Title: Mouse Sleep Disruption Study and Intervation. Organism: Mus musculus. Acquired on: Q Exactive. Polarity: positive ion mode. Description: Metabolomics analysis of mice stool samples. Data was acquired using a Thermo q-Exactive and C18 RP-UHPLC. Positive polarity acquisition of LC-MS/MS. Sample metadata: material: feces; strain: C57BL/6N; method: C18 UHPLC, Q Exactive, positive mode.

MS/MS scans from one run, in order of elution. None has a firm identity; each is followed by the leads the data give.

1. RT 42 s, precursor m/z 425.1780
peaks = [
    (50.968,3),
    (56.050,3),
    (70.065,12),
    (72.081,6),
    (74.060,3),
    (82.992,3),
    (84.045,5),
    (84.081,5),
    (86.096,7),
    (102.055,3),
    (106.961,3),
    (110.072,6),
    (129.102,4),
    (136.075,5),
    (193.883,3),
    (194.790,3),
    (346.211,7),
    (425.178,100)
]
Low-mass fragments fit 102.055 C4H8NO2+, 86.096 C5H12N+, 84.081 C5H10N+, 84.045 C4H6NO+, 74.060 C3H8NO+, 72.081 C4H10N+, 70.065 C4H8N+, 56.050 C3H6N+.

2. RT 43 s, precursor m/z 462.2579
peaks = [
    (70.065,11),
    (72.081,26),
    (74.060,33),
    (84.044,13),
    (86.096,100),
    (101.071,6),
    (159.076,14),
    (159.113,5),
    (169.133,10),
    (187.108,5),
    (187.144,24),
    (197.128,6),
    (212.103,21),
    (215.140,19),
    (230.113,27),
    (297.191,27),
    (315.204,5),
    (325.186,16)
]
Ion formula probably C19H36N5O8+.
Peak formulas, by exact mass: 70.065 C4H8N+ | 72.081 C4H10N+ | 74.060 C3H8NO+ | 84.044 C4H6NO+ | 86.096 C5H12N+ | 101.071 C4H9N2O+ | 159.076 C6H11N2O3+ | 159.113 C7H15N2O2+ | 169.133 C9H17N2O+ | 187.108 C8H15N2O3+ | 187.144 C9H19N2O2+ | 197.128 C10H17N2O2+ | 212.103 C9H14N3O3+ | 215.140 C10H19N2O3+ | 230.113 C9H16N3O4+ | 315.204 C14H27N4O4+ (loss of C5H9NO4)

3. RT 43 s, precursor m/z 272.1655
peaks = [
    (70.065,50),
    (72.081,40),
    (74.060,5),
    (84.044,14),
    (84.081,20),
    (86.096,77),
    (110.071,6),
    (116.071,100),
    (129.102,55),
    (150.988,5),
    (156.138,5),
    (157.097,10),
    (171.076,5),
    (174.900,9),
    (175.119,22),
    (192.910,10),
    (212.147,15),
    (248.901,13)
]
Ion formula probably C17H22NO2+. This spectrum alone may not be enough to confirm it.
Structure candidates for C17H21NO2 [M+H]+, most likely first: 11% CN(C)CCOC(c1ccccc1)c1ccccc1O (in silico) | 89% other
Peak formulas, by exact mass: 70.065 C4H8N+ | 72.081 C4H10N+ | 74.060 C3H8NO+ (loss of C14H14O) | 84.044 C4H6NO+ (loss of C13H16O) | 84.081 C5H10N+ (loss of C12H12O2) | 86.096 C5H12N+ (loss of C12H10O2) | 116.071 C5H10NO2+ (loss of C12H12) | 156.138 C9H18NO+ (loss of C8H4O)
